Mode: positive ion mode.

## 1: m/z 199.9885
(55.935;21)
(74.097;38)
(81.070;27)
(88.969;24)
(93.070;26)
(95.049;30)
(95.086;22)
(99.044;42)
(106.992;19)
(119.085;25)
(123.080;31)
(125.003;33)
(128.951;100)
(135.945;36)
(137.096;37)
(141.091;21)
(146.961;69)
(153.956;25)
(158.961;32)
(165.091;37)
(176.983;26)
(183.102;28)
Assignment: Reads as iron adduct ion (FeC5H8N2O3+). A better scan would help confirm this. Confidence 0.93. Eluted at 93 s.

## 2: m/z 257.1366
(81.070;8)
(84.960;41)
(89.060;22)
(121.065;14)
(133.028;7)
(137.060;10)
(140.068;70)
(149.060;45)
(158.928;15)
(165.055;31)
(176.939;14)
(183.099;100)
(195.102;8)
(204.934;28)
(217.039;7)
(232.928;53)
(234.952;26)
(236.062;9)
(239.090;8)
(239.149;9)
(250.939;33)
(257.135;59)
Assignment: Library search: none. Formula: undetermined. Low-mass fragments fit 89.060 C4H9O2+, 81.070 C6H9+. Eluted at 96 s.

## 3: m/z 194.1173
(58.066;16) "C3H8N+"
(59.050;2)
(89.060;3)
(105.070;2)
(107.049;4) "C7H7O+ (loss of C4H9NO)"
(107.085;2)
(111.044;3) "C6H7O2+ (loss of C5H9N)"
(125.096;1)
(131.086;1)
(133.065;2)
(135.044;52) "C8H7O2+ (loss of C3H9N)"
(135.081;2)
(136.047;5)
(138.066;9)
(141.970;1)
(149.060;8) "C9H9O2+ (loss of C2H7N)"
(149.096;4) "C10H13O+ (loss of CH3NO)"
(163.039;2)
(170.974;3)
(177.054;15)
(177.090;2)
(194.118;100) "C11H16NO2+ precursor"
Assignment: Ion C11H16NO2+, likely [M+H]+ of C11H15NO2; structure open. Confidence 0.84. Eluted at 88 s.

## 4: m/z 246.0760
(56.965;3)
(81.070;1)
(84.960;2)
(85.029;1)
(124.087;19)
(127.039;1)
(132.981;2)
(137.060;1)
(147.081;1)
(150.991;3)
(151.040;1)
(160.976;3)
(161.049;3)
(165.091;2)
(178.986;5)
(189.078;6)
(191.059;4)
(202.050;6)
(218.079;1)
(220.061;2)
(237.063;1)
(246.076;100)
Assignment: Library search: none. Formula: undetermined. Low-mass fragments fit 85.029 C4H5O2+, 81.070 C6H9+. Eluted at 87 s.

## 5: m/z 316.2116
(55.040;3)
(58.066;64) "C3H8N+"
(81.070;5) "C6H9+"
(84.081;9) "C5H10N+"
(99.044;6) "C5H7O2+"
(108.980;3)
(114.068;3)
(115.039;5) "C5H7O3+"
(121.065;4) "C8H9O+"
(123.117;25) "C9H15+"
(155.071;4) "C8H11O3+"
(159.065;14) "C7H11O4+"
(176.092;24) "C7H14NO4+"
(193.049;4)
(216.123;98) "C10H18NO4+"
(217.126;6)
(257.774;4)
(272.169;4)
(316.212;100) "C16H30NO5+ precursor"
Assignment: Ion C16H30NO5+, likely [M+H]+ of C16H29NO5; structure open. Confidence 0.79. Eluted at 89 s.
Candidates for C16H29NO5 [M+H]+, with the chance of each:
- COC(=O)CCC(=O)OCCN1C(C)(C)CC(O)CC1(C)C 0.37
- C=C(CC(=O)OC)OOCCN1C(C)(C)CC(O)CC1(C)C 0.27
- COC(=O)CCC(=O)OCCN1C(C)(C)CCC(O)C1(C)C 0.08
- other 0.28

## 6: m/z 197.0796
(58.066;36)
(81.070;26) "C6H9+"
(91.054;29) "C7H7+"
(93.070;88) "C7H9+"
(95.085;23) "C7H11+"
(105.070;30) "C8H9+ (loss of C2H4O4)"
(107.049;22) "C7H7O+ (loss of C3H6O3)"
(107.085;11) "C8H11+ (loss of C2H2O4)"
(109.065;38) "C7H9O+ (loss of C3H4O3)"
(113.964;22)
(119.049;12) "C8H7O+ (loss of C2H6O3)"
(123.080;26) "C8H11O+ (loss of C2H2O3)"
(126.955;11)
(133.065;39) "C9H9O+ (loss of CH2O2 + H2O)"
(137.060;100) "C8H9O2+ (loss of C2H4O2)"
(140.143;14)
(149.962;12)
(151.076;48) "C9H11O2+ (loss of CH2O2)"
(165.054;10) "C9H9O3+ (loss of CH4O)"
(174.985;95)
(179.069;30) "C10H11O3+ (loss of H2O)"
(197.081;58) "C10H13O4+ precursor"
Assignment: Ion C10H13O4+, likely [M+H]+ of C10H12O4; structure open. Confidence 0.72. Eluted at 93 s.

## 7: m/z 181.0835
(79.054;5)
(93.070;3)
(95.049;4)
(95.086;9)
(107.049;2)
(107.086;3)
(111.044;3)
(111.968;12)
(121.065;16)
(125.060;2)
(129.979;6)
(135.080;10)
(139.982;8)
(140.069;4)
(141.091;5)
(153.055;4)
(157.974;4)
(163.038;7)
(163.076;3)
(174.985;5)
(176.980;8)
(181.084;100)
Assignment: Best ion formula, uncertain: C8H14NaO3+. A better scan would help confirm this. Eluted at 89 s.

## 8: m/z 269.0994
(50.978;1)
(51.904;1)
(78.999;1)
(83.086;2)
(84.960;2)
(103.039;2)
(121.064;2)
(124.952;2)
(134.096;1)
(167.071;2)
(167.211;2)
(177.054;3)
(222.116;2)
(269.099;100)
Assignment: Best ion formula, uncertain: C11H18NaO6+. A better scan would help confirm this. Eluted at 89 s.

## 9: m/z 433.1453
(140.068;25)
(205.047;63) "C9H10NaO4+"
(206.048;5)
(260.324;7)
(266.077;21)
(297.292;6)
(433.147;100) "C20H26NaO9+ precursor"
Assignment: Best ion formula, uncertain: C20H26NaO9+. A better scan would help confirm this. Confidence 0.62. Eluted at 90 s.

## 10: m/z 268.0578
(56.965;1)
(69.070;2) "C5H9+"
(70.065;1) "C4H8N+"
(85.101;2) "C6H13+"
(95.085;2) "C7H11+"
(97.101;2) "C7H13+"
(102.997;1)
(121.064;2) "C8H9O+"
(134.097;2) "C9H12N+"
(136.062;5)
(167.070;2) "C9H11O3+"
(177.055;9) "C10H9O3+ (loss of H6KNO2)"
(207.064;1)
(220.906;2)
(224.033;2) "C8H11KNO4+ (loss of C2H4O)"
(227.155;2)
(229.075;2)
(245.035;2)
(268.058;100) "C10H15KNO5+ precursor"
Assignment: Best ion formula, uncertain: C10H15KNO5+. Another ion of the same compound would help confirm this. Confidence 0.65. Eluted at 89 s.

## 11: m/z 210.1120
(69.070;6) "C5H9+"
(84.960;3)
(95.049;5) "C6H7O+"
(96.044;28) "C5H6NO+"
(107.049;3) "C7H7O+"
(110.060;7) "C6H8NO+"
(121.065;6) "C8H9O+ (loss of C3H7NO2)"
(123.044;7) "C7H7O2+ (loss of C4H9NO)"
(137.060;7) "C8H9O2+ (loss of C3H7NO)"
(140.047;5) "C7H8O3+•"
(147.080;3) "C10H11O+ (loss of CH5NO2)"
(149.060;7) "C9H9O2+ (loss of C2H7NO)"
(150.066;10)
(151.039;7) "C8H7O3+ (loss of C3H9N)"
(152.007;7)
(165.054;5) "C9H9O3+ (loss of C2H7N)"
(167.070;12) "C9H11O3+ (loss of C2H5N)"
(168.077;8)
(177.055;8)
(186.965;3)
(192.102;6) "C11H14NO2+ (loss of H2O)"
(210.112;100) "C11H16NO3+ precursor"
Assignment: Ion C11H16NO3+, likely [M+H]+ of C11H15NO3; structure open. Confidence 0.72. Eluted at 88 s.

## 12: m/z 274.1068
(74.097;1)
(107.049;3)
(111.044;1)
(137.059;6) "C8H9O2+"
(149.060;8) "C9H9O2+"
(151.039;89) "C8H7O3+"
(151.075;2)
(152.043;8)
(179.070;100) "C10H11O3+ (loss of C3H6NNaO)"
(180.074;13)
(204.933;2)
(211.060;1)
(232.928;9)
(239.091;3)
(250.938;5)
(274.107;80) "C13H17NNaO4+ precursor"
Assignment: Best ion formula, uncertain: C13H17NNaO4+. A better scan would help confirm this. Confidence 0.68. Eluted at 95 s.
Candidates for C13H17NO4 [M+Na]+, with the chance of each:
- CCOC(=O)C(Cc1ccc(O)cc1)NC(C)=O 0.14
- other 0.86

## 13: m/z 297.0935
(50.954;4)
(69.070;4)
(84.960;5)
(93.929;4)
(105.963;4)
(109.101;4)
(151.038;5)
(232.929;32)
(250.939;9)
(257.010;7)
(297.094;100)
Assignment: Best ion formula, uncertain: C12H18NaO7+. A better scan would help confirm this. Eluted at 95 s.

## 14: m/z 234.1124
(69.070;4) "C5H9+"
(84.960;20)
(93.070;4) "C7H9+"
(123.081;3) "C8H11O+"
(134.096;54) "C9H12N+"
(135.080;6) "C9H11O+ (loss of C4H5NO2)"
(151.075;11) "C9H11O2+ (loss of C4H5NO)"
(153.091;14) "C9H13O2+ (loss of C4H3NO)"
(169.086;7) "C9H13O3+ (loss of C4H3N)"
(174.067;4)
(175.075;14) "C11H11O2+ (loss of C2H5NO)"
(178.086;62) "C10H12NO2+ (loss of C3H4O)"
(179.090;9)
(179.107;7) "C11H15O2+ (loss of C2HNO)"
(189.043;9)
(197.081;7)
(199.096;12)
(207.054;7)
(210.950;6)
(216.102;18) "C13H14NO2+ (loss of H2O)"
(217.106;4)
(234.112;100) "C13H16NO3+ precursor"
Assignment: Ion C13H16NO3+, likely [M+H]+ of C13H15NO3; structure open. Confidence 0.83. Eluted at 95 s.
Candidates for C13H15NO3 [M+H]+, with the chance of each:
- 4-benzyl-3-propanoyl-1,3-oxazolidin-2-one, CCC(=O)N1C(=O)OCC1Cc1ccccc1 0.21
- other 0.79

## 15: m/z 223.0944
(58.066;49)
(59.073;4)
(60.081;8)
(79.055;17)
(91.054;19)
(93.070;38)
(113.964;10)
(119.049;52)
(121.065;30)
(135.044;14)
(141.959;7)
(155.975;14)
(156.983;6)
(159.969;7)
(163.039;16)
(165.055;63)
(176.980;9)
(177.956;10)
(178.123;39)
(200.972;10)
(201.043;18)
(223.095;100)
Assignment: Ion C10H16NaO4+, likely [M+Na]+ of C10H16O4; structure open. Eluted at 96 s.

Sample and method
Source: Mus musculus
Instrument: Q Exactive
Study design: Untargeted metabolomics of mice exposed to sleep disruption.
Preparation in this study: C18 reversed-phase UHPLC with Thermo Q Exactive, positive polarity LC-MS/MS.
Sample metadata: method: C18 reversed-phase UHPLC, positive mode, Q Exactive; treatment: sleep disruption (group not specified); strain: C57BL/6N
Data set: ONR MouseStudy
Tags: Sleep disruption
Repository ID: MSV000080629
